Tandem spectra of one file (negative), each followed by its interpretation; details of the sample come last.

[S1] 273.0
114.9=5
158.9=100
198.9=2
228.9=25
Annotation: Reads as inorganic or metal-containing ion.

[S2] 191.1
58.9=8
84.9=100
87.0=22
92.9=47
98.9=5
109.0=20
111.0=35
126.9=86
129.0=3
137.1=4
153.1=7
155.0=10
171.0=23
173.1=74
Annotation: Ion formula probably C7H11O6-.

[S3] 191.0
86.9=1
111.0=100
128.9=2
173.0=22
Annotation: Ion formula probably C6H7O7-.

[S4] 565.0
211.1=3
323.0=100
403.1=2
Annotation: C15H23N2O17P2-; most likely C15H24N2O17P2 as [M-H]-. No structure assigned. Likely class: Pyrimidine nucleotides.
Possible structures for C15H24N2O17P2 [M-H]- (probability): Uridine diphosphate glucose, O=c1nc(O)ccn1C1OC(COP(=O)(O)OP(=O)(O)OC2OC(CO)C(O)C(O)C2O)C(O)C1O 30%; O=c1ccn(C2OC(COP(=O)(O)OP(=O)(O)OC3OC(C(O)CO)C(O)C3O)C(O)C2O)c(=O)[nH]1 11%; O=c1ccn(C2OC(COP(=O)(O)OP(=O)(O)OC3C(O)C(O)C(O)C(O)C3O)C(O)C2O)c(=O)[nH]1 5%; O=c1ccn(C2OC(COP(=O)(O)OP(=O)(O)OCC3(O)OC(CO)C(O)C3O)C(O)C2O)c(=O)[nH]1 4%; O=c1ccn(C2OC(COP(=O)(O)OP(=O)(O)OCC3OC(O)C(O)C(O)C3O)C(O)C2O)c(=O)[nH]1 3%; not listed 47%

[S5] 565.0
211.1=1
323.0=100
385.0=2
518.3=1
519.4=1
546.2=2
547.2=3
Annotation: Tentatively Uridine diphosphate glucose, O=c1nc(O)ccn1C1OC(COP(=O)(O)OP(=O)(O)OC2OC(CO)C(O)C(O)C2O)C(O)C1O or a related isomer (C15H24N2O17P2, [M-H]-). Likely class: Pyrimidine nucleotides.
Possible structures for C15H24N2O17P2 [M-H]- (probability): Uridine diphosphate glucose, O=c1nc(O)ccn1C1OC(COP(=O)(O)OP(=O)(O)OC2OC(CO)C(O)C(O)C2O)C(O)C1O 61%; O=c1ccn(C2OC(COP(=O)(O)OP(=O)(O)OC3OC(C(O)CO)C(O)C3O)C(O)C2O)c(=O)[nH]1 12%; O=c1ccn(C2OC(COP(=O)(O)OP(=O)(O)OC3C(O)C(O)C(O)C(O)C3O)C(O)C2O)c(=O)[nH]1 5%; O=c1ccn(C2OC(COP(=O)(O)OP(=O)(O)OCC3(O)OC(CO)C(O)C3O)C(O)C2O)c(=O)[nH]1 4%; O=c1ccn(C2OC(COP(=O)(O)OP(=O)(O)OCC3OC(O)C(O)C(O)C3O)C(O)C2O)c(=O)[nH]1 3%; not listed 15%

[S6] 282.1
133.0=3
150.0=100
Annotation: Ion formula probably C10H12N5O5-.

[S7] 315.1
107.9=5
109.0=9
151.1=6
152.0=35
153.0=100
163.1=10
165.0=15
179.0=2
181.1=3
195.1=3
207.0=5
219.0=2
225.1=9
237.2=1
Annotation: Ion formula probably C13H15O9-. A better scan would help confirm this.

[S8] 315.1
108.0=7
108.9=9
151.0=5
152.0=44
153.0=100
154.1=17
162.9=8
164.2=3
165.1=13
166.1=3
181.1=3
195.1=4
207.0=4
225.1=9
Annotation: C13H15O9-; most likely C13H16O9 as [M-H]-. No structure assigned.

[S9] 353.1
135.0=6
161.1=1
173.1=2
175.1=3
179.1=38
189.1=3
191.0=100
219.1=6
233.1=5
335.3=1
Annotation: Ion formula probably C16H17O9-. A better scan would help confirm this.

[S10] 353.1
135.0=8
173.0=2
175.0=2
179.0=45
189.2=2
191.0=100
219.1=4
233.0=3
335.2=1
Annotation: C16H17O9-; most likely C16H18O9 as [M-H]-. No structure assigned.
Possible structures for C16H18O9 [M-H]- (probability): Scopolin, COc1cc2ccc(=O)oc2cc1OC1OC(CO)C(O)C(O)C1O 11%; not listed 89%

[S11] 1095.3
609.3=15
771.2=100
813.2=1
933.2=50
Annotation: Tentatively O=C(C=Cc1ccc(O)cc1)OCC1OC(OC2C(OC3C(Oc4c(-c5ccc(O)c(O)c5)oc5cc(OC6OC(CO)C(O)C(O)C6O)cc(O)c5c4=O)OC(CO)C(O)C3O)OC(CO)C(O)C2O)C(O)C(O)C1O or a related isomer (C48H56O29, [M-H]-).
Possible structures for C48H56O29 [M-H]- (probability): O=C(C=Cc1ccc(O)cc1)OCC1OC(OC2C(OC3C(Oc4c(-c5ccc(O)c(O)c5)oc5cc(OC6OC(CO)C(O)C(O)C6O)cc(O)c5c4=O)OC(CO)C(O)C3O)OC(CO)C(O)C2O)C(O)C(O)C1O 37%; CC1OC(OCC2OC(Oc3c(-c4ccc(O)c(O)c4)oc4cc(O)cc(O)c4c3=O)C(OC3OC(CO)C(O)C(O)C3OC3OC(COC(=O)C=Cc4ccc(O)c(O)c4)C(O)C(O)C3O)C(O)C2O)C(O)C(O)C1O 7%; O=C(C=Cc1ccc(O)c(O)c1)OC1C(OC2C(Oc3c(-c4ccc(O)cc4)oc4cc(OC5OC(CO)C(OC6OC(CO)C(O)C(O)C6O)C(O)C5O)cc(O)c4c3=O)OC(CO)C(O)C2O)OC(CO)C(O)C1O 6%; not listed 50%

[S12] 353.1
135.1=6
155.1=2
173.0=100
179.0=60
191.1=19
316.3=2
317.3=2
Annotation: Ion formula probably C16H17O9-.

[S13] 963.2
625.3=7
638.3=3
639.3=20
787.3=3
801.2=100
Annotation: C43H47O25-; most likely C43H48O25 as [M-H]-. No structure assigned.

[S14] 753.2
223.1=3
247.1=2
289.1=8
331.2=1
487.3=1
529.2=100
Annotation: Ion formula probably C34H41O19-.

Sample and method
Instrument: LTQ-FT
